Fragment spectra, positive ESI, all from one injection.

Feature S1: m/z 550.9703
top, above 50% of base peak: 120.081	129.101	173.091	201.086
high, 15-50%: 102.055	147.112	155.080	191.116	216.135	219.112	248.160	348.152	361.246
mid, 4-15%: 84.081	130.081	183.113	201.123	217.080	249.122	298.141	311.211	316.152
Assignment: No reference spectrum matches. Formula: undetermined. Low-mass fragments fit 173.091 C7H13N2O3+, 147.112 C6H15N2O2+, 120.081 C8H10N+, 102.055 C4H8NO2+, 84.081 C5H10N+. Often a marker: 120.081 (phenylalanine immonium); isomers are possible. RT = 238 s

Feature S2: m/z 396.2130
top, above 50% of base peak: 187.143 [C9H19N2O2+]
high, 15-50%: 86.098	120.081 [C8H10N+]	136.074	142.122 [C8H16NO+]	143.118 [C7H15N2O+]
mid, 4-15%: 84.045	101.071 [C4H9N2O+]	126.126	129.104	165.053 [C9H9O3+]	166.060 [C7H8N3O2+]	169.130	182.081 [C9H12NO3+]	188.145	215.139 [C10H19N2O3+]
low, below 4%: 281.116
Assignment: Ion C19H30N3O6+, likely [M+H]+ of C19H29N3O6; structure open. Likely class: Polypeptides. Estimated probability 0.99. RT = 149 s.
Chance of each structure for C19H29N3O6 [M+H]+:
8% Thr-Ile-Tyr, CCC(C)C(NC(=O)C(N)C(C)O)C(=O)NC(Cc1ccc(O)cc1)C(=O)O
7% Thr-Leu-Tyr, CC(C)CC(NC(=O)C(N)C(C)O)C(=O)NC(Cc1ccc(O)cc1)C(=O)O
85% other

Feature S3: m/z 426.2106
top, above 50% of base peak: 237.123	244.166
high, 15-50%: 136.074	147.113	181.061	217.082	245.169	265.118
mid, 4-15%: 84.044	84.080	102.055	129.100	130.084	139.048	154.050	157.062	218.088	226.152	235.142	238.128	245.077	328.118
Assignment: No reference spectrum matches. Formula: undetermined. Low-mass fragments fit 102.055 C4H8NO2+, 84.080 C5H10N+, 84.044 C4H6NO+. RT = 145 s

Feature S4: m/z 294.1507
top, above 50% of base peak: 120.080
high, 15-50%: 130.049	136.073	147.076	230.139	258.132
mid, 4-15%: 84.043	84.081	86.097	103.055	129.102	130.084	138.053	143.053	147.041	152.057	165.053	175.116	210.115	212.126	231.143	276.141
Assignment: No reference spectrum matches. Formula: undetermined. Low-mass fragments fit 120.080 C8H10N+, 86.097 C5H12N+, 84.081 C5H10N+. Often a marker: 120.080 (phenylalanine immonium); isomers are possible. RT = 27 s

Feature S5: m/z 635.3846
top, above 50% of base peak: 89.060 [C4H9O2+]	133.085 [C6H13O3+]
high, 15-50%: 177.110
mid, 4-15%: 87.046	90.943	120.081	129.104	131.070 [C6H11O3+]	136.074	159.077	221.136	635.389 [precursor]
Assignment: [M+H]+ of C28H58O15; best candidate, uncertain: HO-PEG14-OH, OCCOCCOCCOCCOCCOCCOCCOCCOCCOCCOCCOCCOCCOCCO. This ion alone may not settle the call. Estimated probability 0.51. RT = 207 s

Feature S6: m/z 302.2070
top, above 50% of base peak: 86.096 [C5H12N+]	143.117 [C7H15N2O+]
mid, 4-15%: 132.101 [C6H14NO2+]	189.119
Assignment: Ion C14H28N3O4+, likely [M+H]+ of C14H27N3O4; structure open. Estimated probability 0.84. RT = 181 s.
Chance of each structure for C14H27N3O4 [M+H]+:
22% CC(C)CC(N)C(=O)NCC(=O)NC(CC(C)C)C(=O)O
11% Gly-Ile-Ile, CCC(C)C(NC(=O)C(NC(=O)CN)C(C)CC)C(=O)O
8% Gly-Leu-Ile, CCC(C)C(NC(=O)C(CC(C)C)NC(=O)CN)C(=O)O
6% Ala-Val-Ile, CCC(C)C(NC(=O)C(NC(=O)C(C)N)C(C)C)C(=O)O
5% Gly-Ile-Leu, CCC(C)C(NC(=O)CN)C(=O)NC(CC(C)C)C(=O)O
48% other

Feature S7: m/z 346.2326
top, above 50% of base peak: 187.143 [C9H19N2O2+]
high, 15-50%: 86.097	142.122 [C8H16NO+]
mid, 4-15%: 84.080 [C5H10N+]	101.068	110.071 [C5H8N3+]	130.084	132.099	143.118 [C7H15N2O+]	159.088	162.091 [C10H12NO+]	188.147	215.142 [C15H19O+]	233.151
Assignment: Tentatively Thr-Leu-Ile, CCC(C)C(NC(=O)C(CC(C)C)NC(=O)C(N)C(C)O)C(=O)O or a related isomer (C16H31N3O5, [M+H]+). Likely class: Polypeptides. Estimated probability 0.51. RT = 182 s.
Chance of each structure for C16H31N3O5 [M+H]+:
10% Thr-Ile-Leu, CCC(C)C(NC(=O)C(N)C(C)O)C(=O)NC(CC(C)C)C(=O)O
8% Thr-Ile-Ile, CCC(C)C(NC(=O)C(NC(=O)C(N)C(C)O)C(C)CC)C(=O)O
5% Thr-Leu-Ile, CCC(C)C(NC(=O)C(CC(C)C)NC(=O)C(N)C(C)O)C(=O)O
4% Thr-Leu-Leu, CC(C)CC(NC(=O)C(CC(C)C)NC(=O)C(N)C(C)O)C(=O)O
73% other

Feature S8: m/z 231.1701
top, above 50% of base peak: 86.097 [C5H12N+]
high, 15-50%: 72.082
mid, 4-15%: 70.066	116.070 [C5H10NO2+]	118.086 [C5H12NO2+]	130.083	132.102 [C6H14NO2+ (loss of C5H9NO)]
low, below 4%: 69.070	87.102
Assignment: Tentatively H-Ile-Val-OH, CCC(C)C(N)C(=O)NC(C(=O)O)C(C)C or a related isomer (C11H22N2O3, [M+H]+). Estimated probability 0.51. RT = 54 s.
Chance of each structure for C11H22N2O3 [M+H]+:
51% H-Ile-Val-OH, CCC(C)C(N)C(=O)NC(C(=O)O)C(C)C
6% Leucylvaline, CC(C)CC(N)C(=O)NC(C(=O)O)C(C)C
43% other

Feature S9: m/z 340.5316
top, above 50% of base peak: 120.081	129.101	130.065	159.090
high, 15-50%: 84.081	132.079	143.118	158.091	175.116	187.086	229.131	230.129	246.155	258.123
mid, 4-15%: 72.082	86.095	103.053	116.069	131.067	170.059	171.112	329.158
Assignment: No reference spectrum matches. Formula: undetermined. Low-mass fragments fit 130.065 C9H8N+, 120.081 C8H10N+, 103.053 C8H7+, 86.095 C5H12N+, 84.081 C5H10N+. Often a marker: 130.065 (indole methylene), 120.081 (phenylalanine immonium), 84.081 (lysine or pipecolate immonium); isomers are possible. RT = 184 s

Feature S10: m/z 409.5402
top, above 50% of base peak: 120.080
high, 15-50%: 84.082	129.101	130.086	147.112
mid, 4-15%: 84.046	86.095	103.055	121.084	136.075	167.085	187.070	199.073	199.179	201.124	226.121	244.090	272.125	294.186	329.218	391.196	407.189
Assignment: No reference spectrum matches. Formula: undetermined. Low-mass fragments fit 147.112 C6H15N2O2+, 130.086 C6H12NO2+, 120.080 C8H10N+, 86.095 C5H12N+. Often a marker: 120.080 (phenylalanine immonium); isomers are possible. RT = 175 s

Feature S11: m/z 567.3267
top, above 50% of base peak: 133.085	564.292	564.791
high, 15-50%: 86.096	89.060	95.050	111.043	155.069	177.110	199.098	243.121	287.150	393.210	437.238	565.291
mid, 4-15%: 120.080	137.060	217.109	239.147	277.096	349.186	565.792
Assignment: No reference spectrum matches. Formula: undetermined. Low-mass fragments fit 120.080 C8H10N+, 95.050 C6H7O+, 86.096 C5H12N+. Often a marker: 86.096 (leucine or isoleucine immonium); isomers are possible. RT = 225 s

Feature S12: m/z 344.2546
top, above 50% of base peak: 86.096 [C5H12N+]
high, 15-50%: 185.164 [C10H21N2O+]	199.181 [C11H23N2O+]	231.172 [C14H21N3+•]
mid, 4-15%: 72.082	84.081 [C5H10N+]	87.101	118.086 [C5H12NO2+]	120.080 [C8H10N+]	129.100	136.077	173.125	186.163	200.184	213.160
Assignment: Tentatively Val-Leu-Ile, CCC(C)C(NC(=O)C(CC(C)C)NC(=O)C(N)C(C)C)C(=O)O or a related isomer (C17H33N3O4, [M+H]+). Estimated probability 0.50. RT = 195 s

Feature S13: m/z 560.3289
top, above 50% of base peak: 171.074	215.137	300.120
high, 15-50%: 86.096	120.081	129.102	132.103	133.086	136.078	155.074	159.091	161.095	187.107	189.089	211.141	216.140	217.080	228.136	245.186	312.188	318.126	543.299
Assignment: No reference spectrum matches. Tentative formulas, best first: C25H46N5O9+ 0.25. Losses from the precursor: NH3 to 543.299. Low-mass fragments fit 159.091 C10H11N2+, 133.086 C6H13O3+, 129.102 C6H13N2O+, 120.081 C8H10N+, 86.096 C5H12N+. Often a marker: 159.091 (tryptophan immonium), 133.086 (polyethylene glycol unit), 120.081 (phenylalanine immonium); isomers are possible. RT = 191 s

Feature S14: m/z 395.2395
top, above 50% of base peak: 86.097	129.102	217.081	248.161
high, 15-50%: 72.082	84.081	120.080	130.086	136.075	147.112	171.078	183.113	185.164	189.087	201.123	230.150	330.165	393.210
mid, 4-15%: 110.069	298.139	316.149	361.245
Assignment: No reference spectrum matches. Formula: undetermined. Low-mass fragments fit 147.112 C6H15N2O2+, 130.086 C6H12NO2+, 120.080 C8H10N+. Often a marker: 120.080 (phenylalanine immonium); isomers are possible. RT = 167 s

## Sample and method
Organism: Homo sapiens
MS platform: impact
Run details: clinical group: Crohn's disease; material: feces; treatment: surgery (ileocolonic resection or colectomy)
Study: SEED Grants - IBD Fecal
Accession: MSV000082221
